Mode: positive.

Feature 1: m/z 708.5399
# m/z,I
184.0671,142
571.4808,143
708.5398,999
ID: A weak lead: HexCer 33:1;O2, C39H75NO8, [M+Na]+. Another ion of the same compound would help confirm this. Estimated probability 0.52. Retention time: 10.1 min.

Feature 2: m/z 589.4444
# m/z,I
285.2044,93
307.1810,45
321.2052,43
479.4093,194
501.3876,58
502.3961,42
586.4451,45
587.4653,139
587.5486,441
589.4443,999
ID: Tentative composition C34H62NaO6+. Retention time: 11.5 min.

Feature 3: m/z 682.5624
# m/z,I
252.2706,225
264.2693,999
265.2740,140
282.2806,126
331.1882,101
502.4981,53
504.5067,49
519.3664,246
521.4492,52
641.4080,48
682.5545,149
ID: A weak lead: HexCer 34:1;O2, C40H77NO8, [M+H-H2O]+. Another ion of the same compound would help confirm this. Estimated probability 0.52. Retention time: 10.4 min.

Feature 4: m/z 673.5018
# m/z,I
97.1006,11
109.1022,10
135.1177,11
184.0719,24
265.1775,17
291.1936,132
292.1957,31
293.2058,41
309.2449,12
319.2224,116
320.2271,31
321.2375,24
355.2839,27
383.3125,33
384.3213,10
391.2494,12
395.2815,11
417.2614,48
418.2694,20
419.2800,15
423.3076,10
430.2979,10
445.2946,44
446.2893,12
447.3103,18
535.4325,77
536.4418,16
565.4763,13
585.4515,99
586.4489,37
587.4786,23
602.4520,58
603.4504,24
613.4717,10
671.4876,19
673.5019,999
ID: Tentative composition C39H70NaO7+. This scan alone may not settle the call. Estimated probability 0.66. Retention time: 11.3 min.

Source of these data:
Source given for the study: food metagenome
Acquired on: maXis
Preparation in this study: Ethanol extraction (FoodOmics protocol); C18 reversed-phase UHPLC; Bruker maXis Impact qTOF, positive polarity, MS and MS/MS.
Method: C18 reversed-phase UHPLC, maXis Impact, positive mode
Material: cow milk
Extract: ethanol
Dataset: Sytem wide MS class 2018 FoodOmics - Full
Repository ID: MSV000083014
